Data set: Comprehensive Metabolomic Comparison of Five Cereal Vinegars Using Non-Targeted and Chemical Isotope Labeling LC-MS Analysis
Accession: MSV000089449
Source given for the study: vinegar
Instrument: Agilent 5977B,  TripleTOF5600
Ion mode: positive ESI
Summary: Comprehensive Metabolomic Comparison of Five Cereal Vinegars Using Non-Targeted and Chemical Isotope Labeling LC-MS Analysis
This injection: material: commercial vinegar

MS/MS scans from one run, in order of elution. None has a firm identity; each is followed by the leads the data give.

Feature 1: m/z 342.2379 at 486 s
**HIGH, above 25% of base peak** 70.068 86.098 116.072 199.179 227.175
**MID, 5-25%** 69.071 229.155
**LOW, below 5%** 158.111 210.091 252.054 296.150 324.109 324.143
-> [M+H]+ of C17H31N3O4; a weak lead is Ile-Ile-Pro, CCC(C)C(N)C(=O)NC(C(=O)N1CCCC1C(=O)O)C(C)CC or something close to it.
Structure candidates for C17H31N3O4 [M+H]+, most likely first: Ile-Ile-Pro, CCC(C)C(N)C(=O)NC(C(=O)N1CCCC1C(=O)O)C(C)CC, p=0.13 | Ile-Leu-Pro, CCC(C)C(N)C(=O)NC(CC(C)C)C(=O)N1CCCC1C(=O)O, p=0.08 | Leu-Ile-Pro, CCC(C)C(NC(=O)C(N)CC(C)C)C(=O)N1CCCC1C(=O)O, p=0.05 | Leu-Leu-Pro, CC(C)CC(N)C(=O)NC(CC(C)C)C(=O)N1CCCC1C(=O)O, p=0.05 | something else, p=0.69

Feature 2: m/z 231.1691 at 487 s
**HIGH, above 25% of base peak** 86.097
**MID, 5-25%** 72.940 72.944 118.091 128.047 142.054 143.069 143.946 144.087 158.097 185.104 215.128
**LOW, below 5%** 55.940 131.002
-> Best ion formula, uncertain: C11H23N2O3+.
Structure candidates for C11H22N2O3 [M+H]+, most likely first: Leucylvaline, CC(C)CC(N)C(=O)NC(C(=O)O)C(C)C, p=0.17 | something else, p=0.83

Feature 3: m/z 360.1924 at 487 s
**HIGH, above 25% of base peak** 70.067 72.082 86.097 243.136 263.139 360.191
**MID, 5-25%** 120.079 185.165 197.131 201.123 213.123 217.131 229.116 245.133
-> [M+H]+ of C19H25N3O4; a weak lead is Pro-Pro-Phe, O=C(O)C(Cc1ccccc1)NC(=O)C1CCCN1C(=O)C1CCCN1 or something close to it. This scan alone may not settle the call.
Structure candidates for C19H25N3O4 [M+H]+, most likely first: Pro-Pro-Phe, O=C(O)C(Cc1ccccc1)NC(=O)C1CCCN1C(=O)C1CCCN1, p=0.52 | something else, p=0.48

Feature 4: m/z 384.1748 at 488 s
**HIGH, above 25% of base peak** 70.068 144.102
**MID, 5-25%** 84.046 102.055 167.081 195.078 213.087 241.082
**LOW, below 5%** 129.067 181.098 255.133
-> Best ion formula, uncertain: C17H26N3O7+.

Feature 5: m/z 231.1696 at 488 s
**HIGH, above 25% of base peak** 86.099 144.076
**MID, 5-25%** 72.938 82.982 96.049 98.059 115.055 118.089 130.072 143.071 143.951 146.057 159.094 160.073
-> Unassigned.

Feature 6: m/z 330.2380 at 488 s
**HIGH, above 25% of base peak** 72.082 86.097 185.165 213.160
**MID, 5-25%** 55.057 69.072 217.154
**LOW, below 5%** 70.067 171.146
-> [M+H]+ of C16H31N3O4; a weak lead is Val-Val-Ile, CCC(C)C(NC(=O)C(NC(=O)C(N)C(C)C)C(C)C)C(=O)O or something close to it.
Structure candidates for C16H31N3O4 [M+H]+, most likely first: Val-Val-Ile, CCC(C)C(NC(=O)C(NC(=O)C(N)C(C)C)C(C)C)C(=O)O, p=0.10 | Val-Ile-Val, CCC(C)C(NC(=O)C(N)C(C)C)C(=O)NC(C(=O)O)C(C)C, p=0.10 | something else, p=0.80

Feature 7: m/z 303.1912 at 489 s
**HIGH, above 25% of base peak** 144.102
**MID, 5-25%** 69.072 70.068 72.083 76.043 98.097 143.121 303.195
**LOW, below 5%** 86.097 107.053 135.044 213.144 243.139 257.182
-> Ranked ion formulas (unconfirmed): C14H27N2O5+ 0.33. Low-mass fragments fit 98.097 C6H12N+.

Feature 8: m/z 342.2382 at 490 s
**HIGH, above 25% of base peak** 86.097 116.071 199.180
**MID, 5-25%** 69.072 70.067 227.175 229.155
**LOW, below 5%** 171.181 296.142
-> [M+H]+ of C17H31N3O4; a weak lead is Ile-Ile-Pro, CCC(C)C(N)C(=O)NC(C(=O)N1CCCC1C(=O)O)C(C)CC or something close to it. Class: Carboxylic acids and derivatives.
Structure candidates for C17H31N3O4 [M+H]+, most likely first: Ile-Ile-Pro, CCC(C)C(N)C(=O)NC(C(=O)N1CCCC1C(=O)O)C(C)CC, p=0.13 | Ile-Leu-Pro, CCC(C)C(N)C(=O)NC(CC(C)C)C(=O)N1CCCC1C(=O)O, p=0.08 | Leu-Ile-Pro, CCC(C)C(NC(=O)C(N)CC(C)C)C(=O)N1CCCC1C(=O)O, p=0.05 | Leu-Leu-Pro, CC(C)CC(N)C(=O)NC(CC(C)C)C(=O)N1CCCC1C(=O)O, p=0.05 | something else, p=0.69

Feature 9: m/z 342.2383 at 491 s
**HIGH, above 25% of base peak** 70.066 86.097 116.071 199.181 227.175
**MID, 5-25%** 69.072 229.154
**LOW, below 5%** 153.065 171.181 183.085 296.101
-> [M+H]+ of C17H31N3O4; a weak lead is Ile-Ile-Pro, CCC(C)C(N)C(=O)NC(C(=O)N1CCCC1C(=O)O)C(C)CC or something close to it.
Structure candidates for C17H31N3O4 [M+H]+, most likely first: Ile-Ile-Pro, CCC(C)C(N)C(=O)NC(C(=O)N1CCCC1C(=O)O)C(C)CC, p=0.13 | Ile-Leu-Pro, CCC(C)C(N)C(=O)NC(CC(C)C)C(=O)N1CCCC1C(=O)O, p=0.08 | Leu-Ile-Pro, CCC(C)C(NC(=O)C(N)CC(C)C)C(=O)N1CCCC1C(=O)O, p=0.05 | Leu-Leu-Pro, CC(C)CC(N)C(=O)NC(CC(C)C)C(=O)N1CCCC1C(=O)O, p=0.05 | something else, p=0.69

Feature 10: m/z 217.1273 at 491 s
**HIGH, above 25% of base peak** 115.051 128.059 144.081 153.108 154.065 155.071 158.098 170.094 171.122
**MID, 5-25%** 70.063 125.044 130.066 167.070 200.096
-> Mass differences fit CH2O2 to 171.122.

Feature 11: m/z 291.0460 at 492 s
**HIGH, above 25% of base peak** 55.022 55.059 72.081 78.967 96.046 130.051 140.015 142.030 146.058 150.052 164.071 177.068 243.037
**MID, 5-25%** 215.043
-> Best ion formula, uncertain: C10H15N2O4S2+.

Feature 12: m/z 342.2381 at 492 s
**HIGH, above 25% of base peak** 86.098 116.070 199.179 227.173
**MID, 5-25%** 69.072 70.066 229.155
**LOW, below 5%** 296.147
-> Composition C17H32N3O4+; not identified further.

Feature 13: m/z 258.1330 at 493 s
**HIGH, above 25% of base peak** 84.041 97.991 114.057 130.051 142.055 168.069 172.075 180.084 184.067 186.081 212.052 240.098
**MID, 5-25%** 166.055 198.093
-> Unassigned.

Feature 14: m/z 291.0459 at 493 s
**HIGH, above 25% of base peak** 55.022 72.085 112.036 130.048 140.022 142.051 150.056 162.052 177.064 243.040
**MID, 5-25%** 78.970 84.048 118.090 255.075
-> Best ion formula, uncertain: C10H15N2O4S2+.

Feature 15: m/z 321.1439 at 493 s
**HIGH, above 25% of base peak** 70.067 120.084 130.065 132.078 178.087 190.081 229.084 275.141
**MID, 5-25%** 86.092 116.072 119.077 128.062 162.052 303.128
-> Mass differences fit CH2O2 to 275.141. Low-mass fragments fit 130.065 C9H8N+, 116.072 C5H10NO2+.

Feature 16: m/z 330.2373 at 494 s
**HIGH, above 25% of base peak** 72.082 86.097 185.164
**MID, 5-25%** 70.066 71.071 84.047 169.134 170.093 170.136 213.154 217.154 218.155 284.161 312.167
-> [M+H]+ of C16H31N3O4; a weak lead is Ile-Val-Val, CCC(C)C(N)C(=O)NC(C(=O)NC(C(=O)O)C(C)C)C(C)C or something close to it. Class: Polypeptides.
Structure candidates for C16H31N3O4 [M+H]+, most likely first: Ile-Val-Val, CCC(C)C(N)C(=O)NC(C(=O)NC(C(=O)O)C(C)C)C(C)C, p=0.62 | Leu-Val-Val, CC(C)CC(N)C(=O)NC(C(=O)NC(C(=O)O)C(C)C)C(C)C, p=0.06 | something else, p=0.32

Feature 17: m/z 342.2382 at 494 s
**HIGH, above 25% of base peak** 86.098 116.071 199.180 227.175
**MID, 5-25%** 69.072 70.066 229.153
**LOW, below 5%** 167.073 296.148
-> Composition C17H32N3O4+; not identified further. Class: Carboxylic acids and derivatives.

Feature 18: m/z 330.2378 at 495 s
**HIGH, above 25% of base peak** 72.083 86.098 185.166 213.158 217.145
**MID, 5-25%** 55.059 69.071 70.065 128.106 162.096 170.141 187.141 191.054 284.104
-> [M+H]+ of C16H31N3O4; a weak lead is Ile-Val-Val, CCC(C)C(N)C(=O)NC(C(=O)NC(C(=O)O)C(C)C)C(C)C or something close to it. This scan alone may not settle the call.
Structure candidates for C16H31N3O4 [M+H]+, most likely first: Ile-Val-Val, CCC(C)C(N)C(=O)NC(C(=O)NC(C(=O)O)C(C)C)C(C)C, p=0.61 | Leu-Val-Val, CC(C)CC(N)C(=O)NC(C(=O)NC(C(=O)O)C(C)C)C(C)C, p=0.06 | something else, p=0.33

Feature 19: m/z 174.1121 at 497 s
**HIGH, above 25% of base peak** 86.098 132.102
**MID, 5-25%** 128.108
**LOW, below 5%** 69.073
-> Mass differences fit C2H2O to 132.102, CH2O2 to 128.108. Low-mass fragments fit 128.108 C7H14NO+.

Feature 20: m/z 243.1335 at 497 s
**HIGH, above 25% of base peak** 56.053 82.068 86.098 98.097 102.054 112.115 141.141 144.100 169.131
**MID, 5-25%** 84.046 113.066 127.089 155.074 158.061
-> Best ion formula, uncertain: C11H19N2O4+. This scan alone may not settle the call. Much of the strong signal is not assigned to this ion.

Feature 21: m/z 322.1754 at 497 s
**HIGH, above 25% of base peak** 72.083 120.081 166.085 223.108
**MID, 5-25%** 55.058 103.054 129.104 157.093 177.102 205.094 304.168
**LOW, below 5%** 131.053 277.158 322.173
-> Composition C16H24N3O4+; not identified further. This ion alone may not settle the call.

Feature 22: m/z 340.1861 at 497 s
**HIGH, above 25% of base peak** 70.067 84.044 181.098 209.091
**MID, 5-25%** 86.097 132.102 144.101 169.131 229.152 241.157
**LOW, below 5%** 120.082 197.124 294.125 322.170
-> [M+H]+ of C16H25N3O5; a weak lead is CCC(C)C(NC(=O)C1CCC(=O)N1)C(=O)N1CCCC1C(=O)O or something close to it.
Structure candidates for C16H25N3O5 [M+H]+, most likely first: CCC(C)C(NC(=O)C1CCC(=O)N1)C(=O)N1CCCC1C(=O)O, p=0.06 | CC(C)CC(NC(=O)C1CCCN1C(=O)C1CCC(=O)N1)C(=O)O (in silico), p=0.03 | CCC(C)C(NC(=O)C1CCCN1C(=O)C1CCC(=O)N1)C(=O)O (in silico), p=0.03 | something else, p=0.88

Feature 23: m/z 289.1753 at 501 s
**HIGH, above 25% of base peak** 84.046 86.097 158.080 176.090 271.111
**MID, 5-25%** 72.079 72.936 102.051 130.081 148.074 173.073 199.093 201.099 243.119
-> Mass differences fit C8H13NO5 to 86.097. Low-mass fragments fit 86.097 C5H12N+.

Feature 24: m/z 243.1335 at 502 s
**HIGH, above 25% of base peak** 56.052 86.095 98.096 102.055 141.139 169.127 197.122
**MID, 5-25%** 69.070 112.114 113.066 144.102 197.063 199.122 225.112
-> C11H19N2O4+; most likely C11H18N2O4 as [M+H]+. No structure assigned.

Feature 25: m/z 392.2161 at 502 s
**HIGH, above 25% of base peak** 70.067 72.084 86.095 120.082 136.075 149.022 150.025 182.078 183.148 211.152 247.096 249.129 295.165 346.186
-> Low-mass fragments fit 120.082 C8H10N+.

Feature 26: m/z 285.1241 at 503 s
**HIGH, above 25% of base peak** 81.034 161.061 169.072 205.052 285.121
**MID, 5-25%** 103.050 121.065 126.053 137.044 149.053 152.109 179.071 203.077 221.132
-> Low-mass fragments fit 103.050 C3H7N2O2+, 81.034 C5H5O+.

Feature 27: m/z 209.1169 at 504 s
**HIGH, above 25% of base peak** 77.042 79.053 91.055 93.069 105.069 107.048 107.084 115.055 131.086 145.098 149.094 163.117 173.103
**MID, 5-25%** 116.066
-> Composition C12H17O3+; not identified further. This scan alone may not settle the call.

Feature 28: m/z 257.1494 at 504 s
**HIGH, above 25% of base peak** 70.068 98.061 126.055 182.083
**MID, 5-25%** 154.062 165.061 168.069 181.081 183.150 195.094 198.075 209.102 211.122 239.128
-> C12H21N2O4+; most likely C12H20N2O4 as [M+H]+. No structure assigned.

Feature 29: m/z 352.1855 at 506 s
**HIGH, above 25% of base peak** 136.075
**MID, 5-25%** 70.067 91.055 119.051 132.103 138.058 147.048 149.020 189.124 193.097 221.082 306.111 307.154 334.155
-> C17H26N3O5+; most likely C17H25N3O5 as [M+H]+. No structure assigned.
Structure candidates for C17H25N3O5 [M+H]+, most likely first: Gly-Tyr-Leu, CC(C)CC(NC(=O)C(Cc1ccc(O)cc1)NC(=O)CN)C(=O)O, p=0.07 | Tyr-Gly-Ile, CCC(C)C(NC(=O)CNC(=O)C(N)Cc1ccc(O)cc1)C(=O)O, p=0.06 | Tyr-Leu-Gly, CC(C)CC(NC(=O)C(N)Cc1ccc(O)cc1)C(=O)NCC(=O)O, p=0.06 | Tyr-Gly-Leu, CC(C)CC(NC(=O)CNC(=O)C(N)Cc1ccc(O)cc1)C(=O)O, p=0.06 | Tyr-Ala-Val, CC(NC(=O)C(N)Cc1ccc(O)cc1)C(=O)NC(C(=O)O)C(C)C, p=0.05 | something else, p=0.70
